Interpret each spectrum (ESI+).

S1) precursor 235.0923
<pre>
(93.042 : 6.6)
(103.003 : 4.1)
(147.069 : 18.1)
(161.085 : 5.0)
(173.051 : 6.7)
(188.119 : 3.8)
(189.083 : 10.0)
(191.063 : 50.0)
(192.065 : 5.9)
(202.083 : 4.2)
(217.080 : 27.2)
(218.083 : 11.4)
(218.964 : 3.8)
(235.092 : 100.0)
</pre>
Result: Losses from the precursor: H2O to 217.080. Fragments with one fitting formula: 103.003 C3H3O4+. Candidate ion formulas, none certain: C12H15N2OS+ 0.09. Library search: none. RT 2.6 min.

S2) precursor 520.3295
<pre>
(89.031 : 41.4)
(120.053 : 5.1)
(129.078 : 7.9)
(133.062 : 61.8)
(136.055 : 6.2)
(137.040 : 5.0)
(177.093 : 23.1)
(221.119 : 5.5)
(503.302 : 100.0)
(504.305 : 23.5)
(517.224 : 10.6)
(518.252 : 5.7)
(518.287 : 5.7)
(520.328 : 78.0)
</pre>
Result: Tentative composition C29H46NO7+. RT 2.7 min.

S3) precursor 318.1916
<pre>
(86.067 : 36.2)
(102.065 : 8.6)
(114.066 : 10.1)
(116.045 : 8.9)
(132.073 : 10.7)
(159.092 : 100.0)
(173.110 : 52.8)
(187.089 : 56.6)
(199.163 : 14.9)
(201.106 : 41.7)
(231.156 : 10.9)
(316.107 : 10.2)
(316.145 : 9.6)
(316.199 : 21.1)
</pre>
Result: Fragments with one fitting formula: 159.092 C10H11N2+, 114.066 C4H8N3O+. Possible markers: 159.092 (tryptophan immonium). Formula: undetermined. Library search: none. RT 2.0 min.

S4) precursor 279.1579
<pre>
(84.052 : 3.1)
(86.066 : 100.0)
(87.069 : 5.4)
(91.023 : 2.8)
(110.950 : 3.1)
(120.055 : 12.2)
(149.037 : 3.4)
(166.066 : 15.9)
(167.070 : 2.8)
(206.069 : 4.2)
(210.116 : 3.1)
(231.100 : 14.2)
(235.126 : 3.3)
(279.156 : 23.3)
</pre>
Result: Fragments with one fitting formula: 120.055 C6H6N3+. Formula: undetermined. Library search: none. RT 2.9 min.

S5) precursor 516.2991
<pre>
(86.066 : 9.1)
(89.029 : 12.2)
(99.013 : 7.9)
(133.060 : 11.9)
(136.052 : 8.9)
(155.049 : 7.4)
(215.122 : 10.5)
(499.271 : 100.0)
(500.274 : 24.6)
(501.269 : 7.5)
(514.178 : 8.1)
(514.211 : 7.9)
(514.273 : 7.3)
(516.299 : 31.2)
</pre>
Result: Tentative composition C30H38N5O3+. (p = 0.53). RT 2.5 min.
Assigned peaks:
  m/z 516.299 C30H38N5O3+ precursor
  m/z 499.271 C30H35N4O3+ (NH3 lost)
  m/z 155.049 C11H7O+
  m/z 133.060 C4H9N2O3+

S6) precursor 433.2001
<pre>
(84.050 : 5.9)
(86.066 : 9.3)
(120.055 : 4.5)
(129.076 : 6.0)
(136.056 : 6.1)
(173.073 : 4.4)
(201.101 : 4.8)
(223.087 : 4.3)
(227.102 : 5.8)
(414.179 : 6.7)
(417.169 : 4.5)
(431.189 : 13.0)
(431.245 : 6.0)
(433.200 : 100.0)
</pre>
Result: Fragments with one fitting formula: 120.055 C6H6N3+. Formula: undetermined. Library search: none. RT 2.3 min.

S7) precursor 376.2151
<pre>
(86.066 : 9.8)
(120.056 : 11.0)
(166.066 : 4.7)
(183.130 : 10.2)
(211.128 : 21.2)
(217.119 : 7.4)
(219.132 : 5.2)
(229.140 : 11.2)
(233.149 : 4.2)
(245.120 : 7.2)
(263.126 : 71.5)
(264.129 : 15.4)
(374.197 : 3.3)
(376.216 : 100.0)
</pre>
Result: Fragments with one fitting formula: 166.066 C12H8N+, 120.056 C6H6N3+. Formula: undetermined. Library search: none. RT 2.9 min.

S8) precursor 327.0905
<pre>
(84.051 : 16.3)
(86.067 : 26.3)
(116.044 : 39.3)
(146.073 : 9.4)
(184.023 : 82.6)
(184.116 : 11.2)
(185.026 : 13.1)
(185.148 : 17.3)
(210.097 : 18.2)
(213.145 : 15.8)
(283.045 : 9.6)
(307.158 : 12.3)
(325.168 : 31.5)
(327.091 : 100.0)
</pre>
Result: Formula: undetermined. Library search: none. RT 1.9 min.

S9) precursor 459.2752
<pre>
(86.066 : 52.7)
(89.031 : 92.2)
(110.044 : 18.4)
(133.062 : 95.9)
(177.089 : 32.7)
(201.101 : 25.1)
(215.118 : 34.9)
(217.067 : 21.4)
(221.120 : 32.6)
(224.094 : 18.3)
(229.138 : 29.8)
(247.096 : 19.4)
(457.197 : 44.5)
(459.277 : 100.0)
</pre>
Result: Tentative composition C27H39O6+. This ion alone may not settle the call. Much of the strong signal is not assigned to this ion. RT 2.6 min.

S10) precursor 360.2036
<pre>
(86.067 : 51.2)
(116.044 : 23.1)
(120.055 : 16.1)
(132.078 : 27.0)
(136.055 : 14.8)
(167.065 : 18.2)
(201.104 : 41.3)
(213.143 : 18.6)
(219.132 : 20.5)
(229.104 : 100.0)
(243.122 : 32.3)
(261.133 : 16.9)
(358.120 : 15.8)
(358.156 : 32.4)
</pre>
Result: Fragments with one fitting formula: 120.055 C6H6N3+. Formula: undetermined. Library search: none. RT 2.2 min.

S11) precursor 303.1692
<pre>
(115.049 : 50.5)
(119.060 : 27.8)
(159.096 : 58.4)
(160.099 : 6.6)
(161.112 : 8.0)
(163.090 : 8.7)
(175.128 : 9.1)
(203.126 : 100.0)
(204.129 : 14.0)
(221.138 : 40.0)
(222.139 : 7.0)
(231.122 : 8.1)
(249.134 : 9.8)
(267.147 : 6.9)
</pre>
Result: Fragments with one fitting formula: 119.060 C7H7N2+, 115.049 C4H7N2O2+. Formula: undetermined. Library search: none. RT 2.7 min.

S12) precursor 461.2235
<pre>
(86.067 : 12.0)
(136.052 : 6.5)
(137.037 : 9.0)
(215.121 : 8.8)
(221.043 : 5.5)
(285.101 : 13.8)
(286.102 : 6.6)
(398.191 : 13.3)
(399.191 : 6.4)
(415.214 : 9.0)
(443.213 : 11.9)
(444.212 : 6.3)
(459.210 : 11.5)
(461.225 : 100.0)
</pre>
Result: Losses from the precursor: CH2O2 to 415.214. Formula: undetermined. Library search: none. RT 2.6 min.

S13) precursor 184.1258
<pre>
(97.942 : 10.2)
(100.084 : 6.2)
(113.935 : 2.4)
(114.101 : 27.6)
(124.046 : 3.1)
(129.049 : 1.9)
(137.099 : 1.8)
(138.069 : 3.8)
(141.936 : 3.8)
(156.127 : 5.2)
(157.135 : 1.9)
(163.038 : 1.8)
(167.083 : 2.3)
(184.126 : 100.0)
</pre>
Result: Formula: undetermined. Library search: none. RT 2.3 min.

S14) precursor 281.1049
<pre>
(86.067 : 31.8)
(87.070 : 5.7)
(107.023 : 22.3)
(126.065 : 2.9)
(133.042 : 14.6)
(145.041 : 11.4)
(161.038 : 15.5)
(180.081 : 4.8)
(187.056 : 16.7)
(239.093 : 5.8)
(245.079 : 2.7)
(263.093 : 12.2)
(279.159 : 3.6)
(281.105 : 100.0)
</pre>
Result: Losses from the precursor: H2O to 263.093, C2H2O to 239.093. Formula: undetermined. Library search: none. RT 2.9 min.

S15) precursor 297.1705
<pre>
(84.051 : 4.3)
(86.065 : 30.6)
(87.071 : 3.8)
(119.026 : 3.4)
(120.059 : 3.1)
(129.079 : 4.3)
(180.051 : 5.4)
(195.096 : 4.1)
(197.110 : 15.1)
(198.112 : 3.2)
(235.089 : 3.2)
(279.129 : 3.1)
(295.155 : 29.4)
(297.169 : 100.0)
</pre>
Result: Formula: undetermined. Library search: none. RT 2.0 min.

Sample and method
Organism or sample type: Homo sapiens
Mass spectrometer: maXis
Material: feces on swab
Treatment: storage in 95% ethanol
Dataset: 20200205 FecalKit LCMS Evaluation
Accession: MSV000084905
